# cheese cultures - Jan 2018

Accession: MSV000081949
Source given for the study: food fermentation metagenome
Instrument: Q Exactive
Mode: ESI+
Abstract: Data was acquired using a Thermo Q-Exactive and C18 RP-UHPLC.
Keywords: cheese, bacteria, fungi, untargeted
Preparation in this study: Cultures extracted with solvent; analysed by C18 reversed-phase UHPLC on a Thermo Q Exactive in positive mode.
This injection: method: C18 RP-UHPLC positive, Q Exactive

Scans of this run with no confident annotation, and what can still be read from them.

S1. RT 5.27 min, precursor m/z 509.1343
102.0371=73(C4H8NS+) 121.0283=92(C7H5O2+) 126.0371=200(C6H8NS+) 143.0637=82(C6H11N2S+) 155.0636=205(C7H11N2S+) 169.0793=127(C8H13N2S+) 199.0534=999 205.0971=115(C11H13N2O2+) 227.0670=118(C10H15N2S2+) 245.0410=117 271.0565=377 275.0844=102 305.0442=82 309.0719=155(C14H17N2O2S2+)
Call: Likely formula C22H28N4O4S3 ([M+H]+, ion C22H29N4O4S3+).

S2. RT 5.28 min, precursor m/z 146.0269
73.0109=80(C3H5S+ (loss of C2H3NO2)) 100.0215=999(C4H6NS+ (loss of CH2O2)) 118.0650=101 121.9661=45 122.0192=230 146.0270=638(C5H8NO2S+ precursor)
Call: Tentative composition C5H8NO2S+.
Structure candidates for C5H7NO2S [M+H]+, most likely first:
5,6-dihydro-4H-1,3-thiazine-4-carboxylic acid, O=C(O)C1CCSC=N1: 16%
CC1=CSC(C(=O)O)N1 (in silico): 10%
not listed: 74%

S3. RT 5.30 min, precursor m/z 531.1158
70.0655=987(C4H8N+) 72.0811=789(C4H10N+) 86.0965=708(C5H12N+) 110.0714=117(C5H8N3+) 120.0809=324(C8H10N+) 129.1023=111(C6H13N2O+) 159.0923=104(C10H11N2+) 169.0793=135(C8H13N2S+) 237.0496=101(C9H14N2NaS2+) 328.1095=273(C15H19N3NaO2S+) 331.0554=253 441.1381=105(C20H26N4NaO2S2+ (loss of C2H2O2S)) 487.1252=999(C21H28N4NaO2S3+ (loss of CO2)) 531.1176=385(C22H28N4NaO4S3+ precursor)
Call: Likely formula C22H28N4O4S3 ([M+Na]+, ion C22H28N4NaO4S3+). This ion alone may not settle the call.
